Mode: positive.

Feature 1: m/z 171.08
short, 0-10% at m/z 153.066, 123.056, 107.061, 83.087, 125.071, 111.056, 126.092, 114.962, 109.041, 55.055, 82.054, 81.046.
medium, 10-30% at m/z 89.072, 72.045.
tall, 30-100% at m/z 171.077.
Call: Fragments with one fitting formula: 83.087 C6H11+. Formula: undetermined. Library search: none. tR 5.2 min.

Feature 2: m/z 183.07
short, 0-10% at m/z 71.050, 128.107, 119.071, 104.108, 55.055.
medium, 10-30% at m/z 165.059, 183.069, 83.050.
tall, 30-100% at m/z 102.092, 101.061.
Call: Formula: undetermined. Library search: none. tR 5.3 min.

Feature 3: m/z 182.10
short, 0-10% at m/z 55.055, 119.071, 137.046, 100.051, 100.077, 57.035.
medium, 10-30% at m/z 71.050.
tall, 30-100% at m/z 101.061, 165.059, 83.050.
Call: Formula: undetermined. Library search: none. tR 5.3 min.

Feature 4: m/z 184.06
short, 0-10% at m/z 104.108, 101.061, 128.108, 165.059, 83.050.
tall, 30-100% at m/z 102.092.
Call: Fragments with one fitting formula: 101.061 C5H9O2+. Formula: undetermined. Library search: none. tR 5.3 min.

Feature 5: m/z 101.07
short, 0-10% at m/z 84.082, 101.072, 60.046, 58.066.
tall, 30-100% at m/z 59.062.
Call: Fragments with one fitting formula: 59.062 C2H7N2+. Formula: undetermined. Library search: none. tR 5.3 min.

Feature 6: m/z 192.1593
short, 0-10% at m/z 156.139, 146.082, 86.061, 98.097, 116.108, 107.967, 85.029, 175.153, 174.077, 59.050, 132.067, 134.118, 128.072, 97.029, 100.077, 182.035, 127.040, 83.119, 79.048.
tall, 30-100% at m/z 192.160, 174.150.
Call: Fragments with one fitting formula: 116.108 C6H14NO+. Formula: undetermined. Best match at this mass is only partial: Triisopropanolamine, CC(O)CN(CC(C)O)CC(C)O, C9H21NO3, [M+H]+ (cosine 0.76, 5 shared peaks). tR 5.4 min.

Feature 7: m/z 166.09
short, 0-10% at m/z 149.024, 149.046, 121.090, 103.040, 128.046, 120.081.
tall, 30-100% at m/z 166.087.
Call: Formula: undetermined. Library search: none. tR 5.4 min.

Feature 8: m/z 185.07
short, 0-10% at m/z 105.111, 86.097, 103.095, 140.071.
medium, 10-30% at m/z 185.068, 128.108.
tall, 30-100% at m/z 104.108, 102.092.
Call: Fragments with one fitting formula: 104.108 C5H14NO+, 102.092 C5H12NO+. Formula: undetermined. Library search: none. tR 5.4 min.

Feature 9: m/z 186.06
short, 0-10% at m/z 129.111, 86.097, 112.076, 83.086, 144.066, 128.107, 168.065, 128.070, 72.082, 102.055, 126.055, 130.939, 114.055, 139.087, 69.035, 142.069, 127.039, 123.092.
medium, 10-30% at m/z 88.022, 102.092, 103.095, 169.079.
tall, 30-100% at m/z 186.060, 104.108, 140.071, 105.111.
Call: Formula: undetermined. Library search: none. tR 5.5 min.

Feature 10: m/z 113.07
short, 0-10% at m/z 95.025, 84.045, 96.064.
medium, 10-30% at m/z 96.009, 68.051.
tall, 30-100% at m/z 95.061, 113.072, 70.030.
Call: Fragments with one fitting formula: 95.061 C5H7N2+, 70.030 C3H4NO+, 68.051 C4H6N+. Formula: undetermined. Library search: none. tR 5.5 min.

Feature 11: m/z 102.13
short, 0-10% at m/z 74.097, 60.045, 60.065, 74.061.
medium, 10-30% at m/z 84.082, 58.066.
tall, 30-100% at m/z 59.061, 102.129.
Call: Fragments with one fitting formula: 74.097 C4H12N+, 58.066 C3H8N+. Formula: undetermined. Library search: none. tR 5.5 min.

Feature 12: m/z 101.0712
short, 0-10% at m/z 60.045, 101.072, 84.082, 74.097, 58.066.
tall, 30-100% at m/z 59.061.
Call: Fragments with one fitting formula: 60.045 C2H6NO+, 59.061 C2H7N2+. Formula: undetermined. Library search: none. tR 5.5 min.

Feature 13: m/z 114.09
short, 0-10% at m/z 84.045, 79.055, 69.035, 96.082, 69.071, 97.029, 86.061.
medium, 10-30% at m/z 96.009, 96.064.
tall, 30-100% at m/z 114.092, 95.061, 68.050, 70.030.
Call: Fragments with one fitting formula: 68.050 C4H6N+. Formula: undetermined. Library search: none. tR 5.5 min.

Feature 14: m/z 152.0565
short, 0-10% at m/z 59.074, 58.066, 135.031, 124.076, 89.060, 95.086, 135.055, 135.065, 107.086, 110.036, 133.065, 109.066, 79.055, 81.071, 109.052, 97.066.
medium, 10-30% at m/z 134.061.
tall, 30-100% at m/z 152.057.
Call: Fragments with one fitting formula: 89.060 C4H9O2+. Formula: undetermined. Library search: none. tR 5.5 min.

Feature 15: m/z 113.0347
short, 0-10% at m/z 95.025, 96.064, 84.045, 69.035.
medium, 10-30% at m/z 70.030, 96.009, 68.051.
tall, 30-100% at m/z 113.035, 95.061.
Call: Fragments with one fitting formula: 96.009 C4H2NO2+, 70.030 C3H4NO+. Formula: undetermined. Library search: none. tR 5.5 min.

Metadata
Sample origin: Flavobacterium_sp
MS platform: Q Exactive
Preparation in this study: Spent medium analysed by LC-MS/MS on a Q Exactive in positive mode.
Run details: method: Q Exactive, positive mode, LC-MS/MS; material: spent medium; strain: URHB0058; treatment: bacterial isolate incubation in plant exudates
Data set: Avena isolates exudates uptake
